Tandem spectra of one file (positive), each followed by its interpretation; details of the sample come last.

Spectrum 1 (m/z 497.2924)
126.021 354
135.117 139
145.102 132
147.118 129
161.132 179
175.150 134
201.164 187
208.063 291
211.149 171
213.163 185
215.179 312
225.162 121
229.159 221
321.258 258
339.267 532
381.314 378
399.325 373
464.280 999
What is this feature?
Mass differences fit C6H8O6 to 321.258. Peaks explained: 399.325 C27H43O2+, 381.314 C24H45OS+, 339.267 C24H35O+, 229.159 C16H21O+, 215.179 C16H23+, 201.164 C15H21+. Ion formula C27H45O6S+; adduct and structure open. (p = 0.95). tR 290 s.

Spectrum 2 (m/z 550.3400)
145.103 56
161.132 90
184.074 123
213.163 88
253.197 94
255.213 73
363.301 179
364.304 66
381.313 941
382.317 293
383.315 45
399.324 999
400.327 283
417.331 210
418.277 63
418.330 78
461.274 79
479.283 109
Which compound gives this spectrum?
Fragment formulas: 479.283 C27H43O5S+, 213.163 C16H21+, 161.132 C12H17+. Ion formula C27H52NO8S+; adduct and structure open. tR 293 s.

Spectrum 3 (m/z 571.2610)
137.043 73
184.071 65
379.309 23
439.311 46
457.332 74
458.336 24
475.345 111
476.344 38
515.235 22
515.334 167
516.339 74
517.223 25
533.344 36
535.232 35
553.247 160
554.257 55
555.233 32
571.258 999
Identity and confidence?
Mass differences fit H2O to 553.247. tR 293 s.

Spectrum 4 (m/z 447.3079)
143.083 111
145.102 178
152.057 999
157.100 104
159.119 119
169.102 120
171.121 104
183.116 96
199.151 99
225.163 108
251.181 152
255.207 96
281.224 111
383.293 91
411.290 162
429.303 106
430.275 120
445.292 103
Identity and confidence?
Mass differences fit 2 H2O to 411.290. Main product ions: 429.303 C27H41O4+, 411.290 C27H39O3+, 281.224 C21H29+, 225.163 C17H21+, 169.102 C13H13+, 145.102 C11H13+. Best ion formula, uncertain: C27H43O5+. Much of the strong signal is not assigned to this ion. tR 296 s.

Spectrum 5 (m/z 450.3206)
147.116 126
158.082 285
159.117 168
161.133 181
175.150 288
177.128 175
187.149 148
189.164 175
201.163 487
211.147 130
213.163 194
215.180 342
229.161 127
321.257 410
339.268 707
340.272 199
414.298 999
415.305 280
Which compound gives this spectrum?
Mass differences fit 2 H2O to 414.298. Assigned ions: 414.298 C26H40NO3+, 339.268 C24H35O+, 321.257 C24H33+, 201.163 C15H21+. [M+H]+ of C26H43NO5, probably Glycoursodeoxycholic acid, CC(CCC(=O)NCC(=O)O)C1CCC2C3C(O)CC4CC(O)CCC4(C)C3CCC12C. Likely class: Steroids and steroid derivatives. (p = 0.84). tR 301 s.
Structure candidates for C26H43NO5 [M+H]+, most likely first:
Glycoursodeoxycholic acid, CC(CCC(=O)NCC(=O)O)C1CCC2C3C(O)CC4CC(O)CCC4(C)C3CCC12C: 84%
glycodeoxycholic acid, CC(CCC(=O)NCC(=O)O)C1CCC2C3CCC4CC(O)CCC4(C)C3CC(O)C12C: 3%
something else: 13%

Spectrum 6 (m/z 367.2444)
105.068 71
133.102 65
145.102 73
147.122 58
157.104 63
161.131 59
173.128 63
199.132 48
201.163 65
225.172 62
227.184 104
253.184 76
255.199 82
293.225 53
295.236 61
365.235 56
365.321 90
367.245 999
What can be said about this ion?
Best ion formula, uncertain: C19H36NaO5+. Another ion of the same compound would help confirm this. tR 303 s.

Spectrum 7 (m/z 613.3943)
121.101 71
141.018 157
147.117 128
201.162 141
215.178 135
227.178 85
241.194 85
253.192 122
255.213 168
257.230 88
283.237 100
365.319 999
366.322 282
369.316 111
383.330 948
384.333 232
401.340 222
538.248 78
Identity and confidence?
Peaks explained: 401.340 C27H45O2+, 383.330 C27H43O+, 255.213 C19H27+, 215.178 C16H23+, 201.162 C15H21+, 141.018 C6H5O4+. Likely formula C33H56O10 ([M+H]+, ion C33H57O10+). Likely class: Steroids and steroid derivatives. (p = 0.94). tR 304 s.
Structure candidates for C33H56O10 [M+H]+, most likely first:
cholestane-3,7,12,25-tetrol-3-glucuronide, CC(CCCC(C)(C)O)C1CCC2C3C(O)CC4CC(OC5OC(C(=O)O)C(O)C(O)C5O)CCC4(C)C3CC(O)C12C: 45%
CC(C)CC(CC(C)C1CCC2C3C(O)CC4CC(O)CCC4(C)C3CC(O)C12C)OC1OC(C(=O)O)C(O)C(O)C1O: 6%
something else: 49%

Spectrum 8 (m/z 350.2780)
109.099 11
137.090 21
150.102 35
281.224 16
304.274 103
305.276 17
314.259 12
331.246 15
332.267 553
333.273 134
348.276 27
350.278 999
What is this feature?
Mass differences fit H2O to 332.267, CH2O2 to 304.274. Peaks explained: 332.267 C20H34N3O+, 304.274 C19H34N3+, 150.102 C8H12N3+. Likely formula C20H35N3O2 ([M+H]+, ion C20H36N3O2+). (p = 0.88). tR 306 s.

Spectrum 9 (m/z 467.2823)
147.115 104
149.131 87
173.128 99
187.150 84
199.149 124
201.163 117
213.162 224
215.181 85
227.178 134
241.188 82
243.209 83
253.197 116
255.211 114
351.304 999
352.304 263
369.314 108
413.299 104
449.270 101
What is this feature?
Mass differences fit H2O to 449.270. Ion formula C26H43O5S+; adduct and structure open. A better scan would help confirm this. (p = 0.94). tR 309 s.

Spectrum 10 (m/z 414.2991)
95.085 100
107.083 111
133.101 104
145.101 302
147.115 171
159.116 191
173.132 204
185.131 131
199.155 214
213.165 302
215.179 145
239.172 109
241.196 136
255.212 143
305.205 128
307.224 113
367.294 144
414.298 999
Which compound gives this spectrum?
Peaks explained: 213.165 C16H21+, 173.132 C13H17+, 159.116 C12H15+, 145.101 C11H13+. Best ion formula, uncertain: C26H40NO3+. (p = 0.87). tR 312 s.

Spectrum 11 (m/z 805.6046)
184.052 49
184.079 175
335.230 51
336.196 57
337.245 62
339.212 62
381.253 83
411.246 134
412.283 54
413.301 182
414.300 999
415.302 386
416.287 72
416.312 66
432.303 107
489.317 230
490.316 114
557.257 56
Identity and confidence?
Best ion formula, uncertain: C48H82N2NaO6+. Another ion of the same compound would help confirm this. (p = 0.87). tR 312 s.

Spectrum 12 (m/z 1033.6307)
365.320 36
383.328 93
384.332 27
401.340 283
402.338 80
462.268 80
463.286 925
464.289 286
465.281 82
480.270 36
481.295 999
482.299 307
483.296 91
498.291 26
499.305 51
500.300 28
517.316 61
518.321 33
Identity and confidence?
Best ion formula, uncertain: C54H97O14S2+. Likely class: Steroids and steroid derivatives. (p = 0.83). tR 324 s.

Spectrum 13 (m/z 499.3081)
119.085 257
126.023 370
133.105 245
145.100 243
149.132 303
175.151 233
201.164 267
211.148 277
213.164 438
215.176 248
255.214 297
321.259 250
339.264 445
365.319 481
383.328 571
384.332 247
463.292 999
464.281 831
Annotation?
Best ion formula, uncertain: C27H47O6S+. A better scan would help confirm this. (p = 0.77). tR 327 s.

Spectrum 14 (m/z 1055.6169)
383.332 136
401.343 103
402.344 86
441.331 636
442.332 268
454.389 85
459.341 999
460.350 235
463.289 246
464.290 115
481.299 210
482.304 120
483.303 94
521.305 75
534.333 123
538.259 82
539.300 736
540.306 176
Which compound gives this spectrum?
Best ion formula, uncertain: C54H96NaO14S2+. (p = 0.65). tR 329 s.

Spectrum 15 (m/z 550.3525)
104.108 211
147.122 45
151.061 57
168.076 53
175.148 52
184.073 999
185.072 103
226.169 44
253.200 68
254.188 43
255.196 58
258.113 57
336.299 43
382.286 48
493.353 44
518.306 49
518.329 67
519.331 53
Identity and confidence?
Best ion formula, uncertain: C27H53NO8P+. A better scan would help confirm this. (p = 0.53). tR 334 s.

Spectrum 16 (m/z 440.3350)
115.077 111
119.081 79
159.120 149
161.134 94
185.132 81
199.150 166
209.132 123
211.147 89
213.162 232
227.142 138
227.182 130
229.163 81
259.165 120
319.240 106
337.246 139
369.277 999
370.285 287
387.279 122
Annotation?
Peaks explained: 369.277 C25H37O2+, 227.142 C16H19O+, 213.162 C16H21+, 199.150 C15H19+. [M+NH4]+ of C25H42O5; probably Cholic Acid, Methyl Ester, COC(=O)CCC(C)C1CCC2C3C(O)CC4CC(O)CCC4(C)C3CC(O)C12C or a near isomer. (p = 0.82). tR 340 s.
Structure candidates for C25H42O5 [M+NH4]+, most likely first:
Cholic Acid, Methyl Ester, COC(=O)CCC(C)C1CCC2C3C(O)CC4CC(O)CCC4(C)C3CC(O)C12C: 8%
COC(=O)CCC(C)C1CC(O)C2C3C(O)CC4CC(O)CCC4(C)C3CCC12C: 6%
something else: 86%

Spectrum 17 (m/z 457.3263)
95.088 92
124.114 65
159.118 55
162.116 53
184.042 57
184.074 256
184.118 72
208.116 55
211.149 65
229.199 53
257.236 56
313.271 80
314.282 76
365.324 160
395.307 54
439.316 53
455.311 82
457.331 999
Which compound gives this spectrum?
Mass differences fit H2O to 439.316. tR 347 s.

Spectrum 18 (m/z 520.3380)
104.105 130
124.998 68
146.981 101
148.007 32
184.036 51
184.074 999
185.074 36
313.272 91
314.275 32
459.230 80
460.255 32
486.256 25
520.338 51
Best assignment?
Peaks explained: 313.272 C19H37O3+, 184.036 C4H11NO5P+, 124.998 C2H6O4P+, 104.105 C5H14NO+. Tentatively the lipid LPC 18:2 (C26H50NO7P, [M+H]+). (p = 0.53). tR 351 s.

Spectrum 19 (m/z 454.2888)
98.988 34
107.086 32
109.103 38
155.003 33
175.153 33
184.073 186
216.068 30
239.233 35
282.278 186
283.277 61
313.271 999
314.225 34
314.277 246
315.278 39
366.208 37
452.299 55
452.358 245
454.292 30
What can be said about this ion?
Mass differences fit C2H8NO4P to 313.271. Ion formula C21H45NO7P+; adduct and structure open. A better scan would help confirm this. (p = 0.93). tR 351 s.

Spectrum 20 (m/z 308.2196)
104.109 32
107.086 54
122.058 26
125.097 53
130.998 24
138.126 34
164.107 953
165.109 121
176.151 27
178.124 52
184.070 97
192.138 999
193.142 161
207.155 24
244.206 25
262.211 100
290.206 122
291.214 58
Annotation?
Formula candidates: C18H30NO3+ 0.95. Under C18H30NO3+: fragments: 192.138 C12H18NO+, 164.107 C10H14NO+, 125.097 C8H13O+, 107.086 C8H11+. tR 353 s.

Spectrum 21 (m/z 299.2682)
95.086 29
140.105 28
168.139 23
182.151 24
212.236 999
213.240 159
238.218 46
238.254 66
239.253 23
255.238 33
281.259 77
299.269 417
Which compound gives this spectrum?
Assigned ions: 281.259 C17H33N2O+, 212.236 C14H30N+. Likely formula C17H34N2O2 ([M+H]+, ion C17H35N2O2+). (p = 0.82). tR 375 s.

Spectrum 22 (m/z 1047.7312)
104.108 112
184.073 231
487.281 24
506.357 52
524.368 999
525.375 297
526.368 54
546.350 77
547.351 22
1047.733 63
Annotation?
Ion formula C52H109N2O14P2+; adduct and structure open. Much of the strong signal is not assigned to this ion. tR 386 s.

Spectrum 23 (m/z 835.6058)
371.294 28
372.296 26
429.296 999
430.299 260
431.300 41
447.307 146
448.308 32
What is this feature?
Best ion formula, uncertain: C50H84NaO8+. (p = 0.69). tR 389 s.

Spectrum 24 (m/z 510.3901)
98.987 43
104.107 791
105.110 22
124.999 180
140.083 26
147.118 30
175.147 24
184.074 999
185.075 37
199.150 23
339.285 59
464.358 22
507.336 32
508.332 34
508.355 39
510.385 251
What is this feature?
Fragments: 124.999 C2H6O4P+, 104.107 C5H14NO+. Likely the lipid LPC O-18:0 (C26H56NO6P, [M+H]+). (p = 0.74). tR 395 s.

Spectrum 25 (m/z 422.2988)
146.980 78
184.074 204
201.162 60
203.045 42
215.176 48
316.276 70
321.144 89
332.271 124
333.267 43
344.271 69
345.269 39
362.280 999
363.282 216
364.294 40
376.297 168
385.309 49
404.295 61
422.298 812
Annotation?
Mass differences fit CH2O2 to 376.297, C2H4O2 to 362.280. tR 408 s.

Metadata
Source given for the study: animalia
MS platform: maXis
Preparation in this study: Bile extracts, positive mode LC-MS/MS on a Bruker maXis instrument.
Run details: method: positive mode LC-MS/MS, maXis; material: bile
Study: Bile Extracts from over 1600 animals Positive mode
Keywords: Bile Acids, Animals, Bile Salts
